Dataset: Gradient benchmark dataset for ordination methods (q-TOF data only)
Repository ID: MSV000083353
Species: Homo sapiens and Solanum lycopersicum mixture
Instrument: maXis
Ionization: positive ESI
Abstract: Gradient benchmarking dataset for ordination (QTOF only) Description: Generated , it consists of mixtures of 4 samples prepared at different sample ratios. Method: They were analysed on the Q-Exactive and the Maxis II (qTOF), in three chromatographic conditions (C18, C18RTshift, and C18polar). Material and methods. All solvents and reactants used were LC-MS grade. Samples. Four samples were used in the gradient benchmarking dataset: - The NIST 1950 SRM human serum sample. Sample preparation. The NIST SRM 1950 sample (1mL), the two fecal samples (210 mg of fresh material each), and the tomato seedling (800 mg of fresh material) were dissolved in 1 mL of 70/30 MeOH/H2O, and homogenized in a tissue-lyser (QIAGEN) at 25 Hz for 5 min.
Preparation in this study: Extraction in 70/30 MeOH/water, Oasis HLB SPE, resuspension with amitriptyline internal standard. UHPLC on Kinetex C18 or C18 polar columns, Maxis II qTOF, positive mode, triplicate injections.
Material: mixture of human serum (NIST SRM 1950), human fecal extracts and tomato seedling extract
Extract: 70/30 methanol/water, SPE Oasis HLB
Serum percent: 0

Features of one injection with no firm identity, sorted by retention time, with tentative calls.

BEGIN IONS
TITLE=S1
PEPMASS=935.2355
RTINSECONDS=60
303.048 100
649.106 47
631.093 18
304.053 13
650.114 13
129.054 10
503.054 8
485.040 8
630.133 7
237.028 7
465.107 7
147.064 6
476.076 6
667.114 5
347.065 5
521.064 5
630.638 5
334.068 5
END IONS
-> Ion formula probably C38H47O27+.
Peak assignments: 631.093 C21H27O22+; 521.064 C15H21O20+; 303.048 C15H11O7+; 147.064 C6H11O4+; 129.054 C6H9O3+

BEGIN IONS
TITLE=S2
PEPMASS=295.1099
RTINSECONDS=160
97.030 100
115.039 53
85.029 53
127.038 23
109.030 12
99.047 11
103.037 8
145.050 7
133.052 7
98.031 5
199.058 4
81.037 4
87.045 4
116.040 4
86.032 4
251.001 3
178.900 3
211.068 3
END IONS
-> Ion formula probably C10H19N2O8+.
Peak assignments: 145.050 C6H9O4+; 127.038 C6H7O3+; 115.039 C5H7O3+; 109.030 C6H5O2+; 103.037 C4H7O3+; 97.030 C5H5O2+; 85.029 C4H5O2+
Possible structures for C10H15NO8 [M+NH4]+ (probability): O=C1CCC(=O)N1OC1OC(CO)C(O)C(O)C1O 0.40; N#CC(CC(=O)O)OC1OC(CO)C(O)C(O)C1O (in silico) 0.05; not listed 0.55

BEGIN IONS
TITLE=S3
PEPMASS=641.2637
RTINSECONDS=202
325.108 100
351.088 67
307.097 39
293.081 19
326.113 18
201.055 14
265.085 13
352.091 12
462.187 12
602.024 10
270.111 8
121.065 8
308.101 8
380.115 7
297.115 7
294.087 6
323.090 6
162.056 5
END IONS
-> Likely formula C35H36N4O8 ([M+H]+, ion C35H37N4O8+).
Peak assignments: 380.115 C21H18NO6+; 294.087 C16H12N3O3+; 201.055 C12H9O3+; 162.056 C9H8NO2+; 121.065 C8H9O+

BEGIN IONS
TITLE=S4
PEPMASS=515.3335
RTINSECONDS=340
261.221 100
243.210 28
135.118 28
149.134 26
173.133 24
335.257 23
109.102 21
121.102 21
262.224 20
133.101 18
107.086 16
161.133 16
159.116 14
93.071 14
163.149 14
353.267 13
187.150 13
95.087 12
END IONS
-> Ion formula probably C29H48NaO6+. This scan alone may not settle the call.
Peak assignments: 187.150 C14H19+; 173.133 C13H17+; 163.149 C12H19+; 161.133 C12H17+; 149.134 C11H17+; 135.118 C10H15+; 133.101 C10H13+; 121.102 C9H13+; 109.102 C8H13+; 107.086 C8H11+; 95.087 C7H11+; 93.071 C7H9+

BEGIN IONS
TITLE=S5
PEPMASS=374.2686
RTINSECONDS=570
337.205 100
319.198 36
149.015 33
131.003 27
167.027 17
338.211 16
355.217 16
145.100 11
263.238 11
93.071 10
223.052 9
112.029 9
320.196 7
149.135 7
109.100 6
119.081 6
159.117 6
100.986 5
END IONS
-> Ion formula probably C23H36NO3+. Another ion of the same compound would help confirm this. Some main peaks are unassigned, so the spectrum may be mixed.

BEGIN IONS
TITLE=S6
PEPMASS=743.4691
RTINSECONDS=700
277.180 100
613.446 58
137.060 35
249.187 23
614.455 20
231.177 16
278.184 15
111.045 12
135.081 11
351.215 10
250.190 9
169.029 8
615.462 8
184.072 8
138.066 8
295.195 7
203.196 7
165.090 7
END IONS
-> Ion formula probably C38H68N2O10P+. This scan alone may not settle the call.
Peak assignments: 614.455 C34H65NO6P+; 249.187 C16H25O2+; 184.072 C5H15NO4P+; 165.090 C10H13O2+; 137.060 C8H9O2+; 135.081 C9H11O+; 111.045 C6H7O2+

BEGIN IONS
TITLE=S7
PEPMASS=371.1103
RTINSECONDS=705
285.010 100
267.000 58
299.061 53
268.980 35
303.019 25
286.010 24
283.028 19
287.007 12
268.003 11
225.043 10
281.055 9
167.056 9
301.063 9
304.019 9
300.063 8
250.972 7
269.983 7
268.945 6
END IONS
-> Likely siloxane background ion.

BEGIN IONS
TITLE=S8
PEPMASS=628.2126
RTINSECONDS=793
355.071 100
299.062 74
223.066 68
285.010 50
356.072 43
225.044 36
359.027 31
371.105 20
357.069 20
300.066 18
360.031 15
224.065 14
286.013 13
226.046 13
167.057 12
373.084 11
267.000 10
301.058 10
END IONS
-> Likely siloxane background ion.
